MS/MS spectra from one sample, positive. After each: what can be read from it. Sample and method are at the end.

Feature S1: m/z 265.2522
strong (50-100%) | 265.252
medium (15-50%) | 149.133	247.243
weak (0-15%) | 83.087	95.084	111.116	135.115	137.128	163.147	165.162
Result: The ion is C18H33O+. This scan alone may not settle the call. Eluted at 7.7 min.

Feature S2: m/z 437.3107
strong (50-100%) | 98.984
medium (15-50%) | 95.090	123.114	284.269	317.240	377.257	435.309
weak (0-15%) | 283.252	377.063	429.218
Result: Tentative composition C22H45O8+. This scan alone may not settle the call. Eluted at 7.4 min.

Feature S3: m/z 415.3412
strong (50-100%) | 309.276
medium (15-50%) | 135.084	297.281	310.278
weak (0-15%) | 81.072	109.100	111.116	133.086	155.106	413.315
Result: Tentative composition C24H47O5+. Eluted at 7.8 min.

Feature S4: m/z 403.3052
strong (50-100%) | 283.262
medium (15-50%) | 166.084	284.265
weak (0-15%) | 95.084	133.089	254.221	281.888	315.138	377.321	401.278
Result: Tentatively 2-[2-(2-hexadecanoyloxyethoxy)ethoxy]acetic acid, CCCCCCCCCCCCCCCC(=O)OCCOCCOCC(=O)O or a related isomer (C22H42O6, [M+H]+). Confidence 0.70. Eluted at 7.5 min.
Peak assignments: 283.262: C18H35O2+
Chance of each structure for C22H42O6 [M+H]+: 2-[2-(2-hexadecanoyloxyethoxy)ethoxy]acetic acid, CCCCCCCCCCCCCCCC(=O)OCCOCCOCC(=O)O (70%) | something else (30%)

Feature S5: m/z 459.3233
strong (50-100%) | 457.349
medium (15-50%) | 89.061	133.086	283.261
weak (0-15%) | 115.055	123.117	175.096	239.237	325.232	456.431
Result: Tentative composition C30H44NaO2+. Another ion of the same compound would help confirm this. Some main peaks are unassigned, so the spectrum may be mixed. Eluted at 7.4 min.

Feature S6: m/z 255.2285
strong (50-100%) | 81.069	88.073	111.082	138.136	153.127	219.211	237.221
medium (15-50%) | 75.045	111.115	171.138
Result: Formula: undetermined. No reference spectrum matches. Eluted at 7.1 min.

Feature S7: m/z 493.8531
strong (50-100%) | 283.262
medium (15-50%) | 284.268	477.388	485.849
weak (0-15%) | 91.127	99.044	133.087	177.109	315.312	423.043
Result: By mass alone: 99.044 C5H7O2+. Formula: undetermined. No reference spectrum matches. Eluted at 7.7 min.

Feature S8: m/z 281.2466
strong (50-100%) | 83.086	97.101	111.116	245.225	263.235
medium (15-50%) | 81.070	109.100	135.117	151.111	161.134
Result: Likely formula C18H32O2 ([M+H]+, ion C18H33O2+). Likely class: Fatty Acyls. Confidence 0.82. Eluted at 7.3 min.
Peak assignments: 263.235: C18H31O+ loss of H2O | 245.225: C18H29+ loss of 2 H2O | 151.111: C10H15O+ | 135.117: C10H15+ | 111.116: C8H15+ | 97.101: C7H13+ | 83.086: C6H11+ | 81.070: C6H9+

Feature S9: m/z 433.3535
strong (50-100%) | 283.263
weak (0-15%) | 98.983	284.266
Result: Likely 2-[2-[2-(2-hydroxyethoxy)ethoxy]ethoxy]ethyl hexadecanoate, CCCCCCCCCCCCCCCC(=O)OCCOCCOCCOCCO or a close isomer (C24H48O6, [M+H]+). Likely class: Fatty Acyls. Confidence 0.80. Eluted at 7.6 min.
Peak assignments: 283.263: C18H35O2+
Chance of each structure for C24H48O6 [M+H]+: 2-[2-[2-(2-hydroxyethoxy)ethoxy]ethoxy]ethyl hexadecanoate, CCCCCCCCCCCCCCCC(=O)OCCOCCOCCOCCO (80%) | something else (20%)

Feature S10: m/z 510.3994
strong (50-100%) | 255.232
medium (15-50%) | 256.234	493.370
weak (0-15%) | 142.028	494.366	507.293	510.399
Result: Tentatively CCCCCCCCCCCCCC(=O)OCCOCCOCCOCCOCCOCCO or a related isomer (C26H52O8, [M+NH4]+). Likely class: Fatty Acyls. Confidence 0.59. Eluted at 7.0 min.
Peak assignments: 510.399: C26H56NO8+ (precursor) | 494.366: C25H52NO8+ loss of CH4 | 493.370: C26H53O8+ loss of NH3 | 255.232: C16H31O2+
Chance of each structure for C26H52O8 [M+NH4]+: CCCCCCCCCCCCCC(=O)OCCOCCOCCOCCOCCOCCO (59%) | something else (41%)

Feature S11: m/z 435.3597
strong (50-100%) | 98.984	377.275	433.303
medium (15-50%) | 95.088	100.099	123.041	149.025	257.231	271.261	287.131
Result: Tentative composition C24H52O4P+. This scan alone may not settle the call. Some main peaks are unassigned, so the spectrum may be mixed. Eluted at 7.3 min.

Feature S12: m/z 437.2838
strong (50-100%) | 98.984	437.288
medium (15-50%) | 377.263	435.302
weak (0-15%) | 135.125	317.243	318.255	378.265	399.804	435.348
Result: Losses from the precursor: C2H4O2 to 377.263. Formula: undetermined. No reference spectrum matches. Eluted at 7.4 min.

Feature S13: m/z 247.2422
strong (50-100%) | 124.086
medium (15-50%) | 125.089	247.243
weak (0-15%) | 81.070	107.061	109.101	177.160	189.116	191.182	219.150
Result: Tentative composition C18H31+. This scan alone may not settle the call. Some main peaks are unassigned, so the spectrum may be mixed. Eluted at 7.7 min.

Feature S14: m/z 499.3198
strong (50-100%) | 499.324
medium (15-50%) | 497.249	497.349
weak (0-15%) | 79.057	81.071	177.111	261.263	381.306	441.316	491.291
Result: Formula: undetermined. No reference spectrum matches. Eluted at 7.5 min.

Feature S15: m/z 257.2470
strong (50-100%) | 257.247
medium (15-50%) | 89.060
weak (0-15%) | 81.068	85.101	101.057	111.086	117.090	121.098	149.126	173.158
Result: Likely formula C16H32O2 ([M+H]+, ion C16H33O2+). Eluted at 7.6 min.

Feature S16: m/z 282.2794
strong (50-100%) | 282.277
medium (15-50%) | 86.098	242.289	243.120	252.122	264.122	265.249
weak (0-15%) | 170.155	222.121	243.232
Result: The ion is C18H36NO+. This scan alone may not settle the call. Eluted at 7.2 min.

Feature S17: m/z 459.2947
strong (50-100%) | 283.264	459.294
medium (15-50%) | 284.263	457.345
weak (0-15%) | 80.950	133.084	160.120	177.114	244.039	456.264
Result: Tentative composition C24H43O8+. This scan alone may not settle the call. Eluted at 7.4 min.

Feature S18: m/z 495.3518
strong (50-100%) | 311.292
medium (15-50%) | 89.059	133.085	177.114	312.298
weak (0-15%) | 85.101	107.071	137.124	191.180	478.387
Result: By mass alone: 133.085 C6H13O3+, 89.059 C4H9O2+, 85.101 C6H13+. Formula: undetermined. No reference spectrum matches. Eluted at 7.9 min.

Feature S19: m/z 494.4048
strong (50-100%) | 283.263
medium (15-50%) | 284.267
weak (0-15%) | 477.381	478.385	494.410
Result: The ion is C26H56NO7+. Some main peaks are unassigned, so the spectrum may be mixed. Eluted at 7.6 min.

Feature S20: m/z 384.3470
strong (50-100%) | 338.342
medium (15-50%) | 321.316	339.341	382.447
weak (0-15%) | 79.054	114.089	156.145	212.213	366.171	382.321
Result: Tentative composition C23H46NO3+. Eluted at 7.7 min.

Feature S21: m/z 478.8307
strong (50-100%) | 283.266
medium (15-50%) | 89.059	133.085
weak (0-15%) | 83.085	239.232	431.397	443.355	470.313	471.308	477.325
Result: By mass alone: 133.085 C6H13O3+, 89.059 C4H9O2+, 83.085 C6H11+. Formula: undetermined. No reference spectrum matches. Eluted at 7.4 min.

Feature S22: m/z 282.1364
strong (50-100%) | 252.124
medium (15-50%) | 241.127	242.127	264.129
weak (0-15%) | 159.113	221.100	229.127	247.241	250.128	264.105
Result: Losses from the precursor: CH2O to 252.124. Formula: undetermined. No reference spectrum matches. Eluted at 7.2 min.

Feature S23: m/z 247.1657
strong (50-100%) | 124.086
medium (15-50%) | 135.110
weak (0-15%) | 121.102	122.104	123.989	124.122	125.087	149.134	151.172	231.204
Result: Tentative composition C12H19N6+. This scan alone may not settle the call. Confidence 0.90. Eluted at 7.8 min.
Peak assignments: 124.086: C6H10N3+

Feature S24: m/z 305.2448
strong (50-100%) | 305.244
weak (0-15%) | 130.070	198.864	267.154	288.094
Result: The ion is C18H34NaO2+. Another ion of the same compound would help confirm this. Eluted at 7.7 min.

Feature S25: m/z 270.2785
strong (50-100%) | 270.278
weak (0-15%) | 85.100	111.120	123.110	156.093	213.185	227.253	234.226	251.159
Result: The ion is C17H36NO+. Eluted at 7.6 min.

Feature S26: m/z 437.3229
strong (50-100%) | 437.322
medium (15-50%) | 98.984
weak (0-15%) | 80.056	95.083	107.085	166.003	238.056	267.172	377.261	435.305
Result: Tentative composition C24H46NaO5+. Another ion of the same compound would help confirm this. Confidence 0.71. Eluted at 7.7 min.
Peak assignments: 437.322: C24H46NaO5+ (precursor) | 107.085: C8H11+

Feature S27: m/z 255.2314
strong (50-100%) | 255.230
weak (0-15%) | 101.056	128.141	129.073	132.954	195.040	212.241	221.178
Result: The ion is C16H31O2+. This scan alone may not settle the call. Eluted at 7.0 min.

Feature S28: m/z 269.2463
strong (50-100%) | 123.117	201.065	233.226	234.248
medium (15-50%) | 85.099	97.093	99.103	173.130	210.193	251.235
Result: The ion is C17H33O2+. This scan alone may not settle the call. Some main peaks are unassigned, so the spectrum may be mixed. Eluted at 7.5 min.

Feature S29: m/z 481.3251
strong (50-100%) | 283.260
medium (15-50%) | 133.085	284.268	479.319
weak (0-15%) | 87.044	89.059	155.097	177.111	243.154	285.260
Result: By mass alone: 89.059 C4H9O2+, 87.044 C4H7O2+. Formula: undetermined. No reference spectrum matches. Eluted at 7.4 min.

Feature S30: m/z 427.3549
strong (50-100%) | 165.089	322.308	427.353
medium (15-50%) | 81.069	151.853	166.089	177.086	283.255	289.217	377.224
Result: The ion is C29H47O2+. This scan alone may not settle the call. Eluted at 7.5 min.

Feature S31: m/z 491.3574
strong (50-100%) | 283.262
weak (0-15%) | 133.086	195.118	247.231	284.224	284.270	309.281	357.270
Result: Tentatively CCCCCCCCCCCCCCCC(=O)OCCOCCOCCOCCOCC(=O)O or a related isomer (C26H50O8, [M+H]+). This scan alone may not settle the call. Confidence 0.67. Eluted at 7.5 min.
Peak assignments: 283.262: C18H35O2+ | 133.086: C6H13O3+
Chance of each structure for C26H50O8 [M+H]+: CCCCCCCCCCCCCCCC(=O)OCCOCCOCCOCCOCC(=O)O (67%) | something else (33%)

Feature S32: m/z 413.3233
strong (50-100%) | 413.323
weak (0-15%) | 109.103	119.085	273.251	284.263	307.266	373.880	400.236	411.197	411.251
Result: The ion is C22H46NaO5+. Another ion of the same compound would help confirm this. Eluted at 7.4 min.

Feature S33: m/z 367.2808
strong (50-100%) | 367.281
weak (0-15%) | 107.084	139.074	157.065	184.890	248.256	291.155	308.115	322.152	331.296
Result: Tentative composition C20H40NaO4+. This scan alone may not settle the call. Eluted at 7.7 min.

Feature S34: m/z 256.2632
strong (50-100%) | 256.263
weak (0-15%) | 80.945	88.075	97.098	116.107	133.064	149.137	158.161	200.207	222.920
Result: Likely formula C16H33NO ([M+H]+, ion C16H34NO+). Eluted at 7.1 min.

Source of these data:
Species: Homo sapiens
Acquired on: maXis impact HD
Material: stool (fecal swab)
Method: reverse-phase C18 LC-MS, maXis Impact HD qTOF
Extract: 90% ethanol-water
Project: American Gut Phase 1 - Metabolomics
